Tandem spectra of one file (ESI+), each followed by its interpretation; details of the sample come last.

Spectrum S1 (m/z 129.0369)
61.0109 = 100 C2H5S+ (loss of C4H4O); 83.0606 = 33; 112.1122 = 18; 57.0450 = 10; 111.0917 = 9; 112.0993 = 8; 84.0443 = 7; 81.0336 = 6 C5H5O+ (loss of CH4S); 55.0545 = 5 C4H7+ (loss of C2H2OS); 84.0807 = 5; 129.0373 = 4 C6H9OS+ (precursor)
Annotation: Ion formula probably C6H9OS+. The spectrum may be mixed. tR 9.3 min. CE 30.
Ranked candidates for C6H8OS [M+H]+: Furfuryl methyl sulfide, CSCc1ccco1: 0.48 | other: 0.52

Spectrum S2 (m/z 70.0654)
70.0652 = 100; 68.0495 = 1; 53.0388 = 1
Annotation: Composition C4H8N+; not identified further. Possibly formed in the source. tR 9.4 min. CE 30.

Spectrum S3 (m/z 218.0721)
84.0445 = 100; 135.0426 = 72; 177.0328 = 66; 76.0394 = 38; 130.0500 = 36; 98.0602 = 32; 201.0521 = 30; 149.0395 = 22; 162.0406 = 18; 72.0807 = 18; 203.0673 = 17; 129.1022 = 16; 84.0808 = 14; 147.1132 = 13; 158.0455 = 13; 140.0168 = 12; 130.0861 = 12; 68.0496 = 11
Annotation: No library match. Formula: undetermined. tR 9.6 min. CE 30.

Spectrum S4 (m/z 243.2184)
243.2182 = 100 C12H27N4O+ (precursor); 155.1180 = 21 C8H15N2O+ (loss of C4H12N2); 226.1920 = 20 C12H24N3O+ (loss of NH3); 98.9845 = 15; 72.0809 = 13 C4H10N+; 86.0601 = 12 C4H8NO+; 172.1445 = 9 C8H18N3O+ (loss of C4H9N); 70.0653 = 9 C4H8N+; 127.0391 = 7; 154.1340 = 6 C8H16N3+ (loss of C4H11NO); 109.0282 = 6; 85.0285 = 3; 169.1338 = 2 C9H17N2O+ (loss of C3H10N2); 84.0808 = 2 C5H10N+; 198.1851 = 2; 69.0335 = 2 C4H5O+; 129.1381 = 1 C7H17N2+; 81.0333 = 1 C5H5O+
Annotation: Ion C12H27N4O+, likely [M+H]+ of C12H26N4O; structure open. tR 9.8 min. CE 30.
Ranked candidates for C12H26N4O [M+H]+: NCCCCNCCCNC(=O)C1CCCN1 (in silico): 0.11 | NCCCNCCCCNC(=O)C1CCCN1 (in silico): 0.03 | other: 0.86

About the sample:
Species: Arabidopsis thaliana
Mass spectrometer: Thermo Q Exactive HF hybrid Orbitrap
This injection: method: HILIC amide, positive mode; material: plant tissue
Project: Arabidopsis Nit1 knockout metabolomics
Repository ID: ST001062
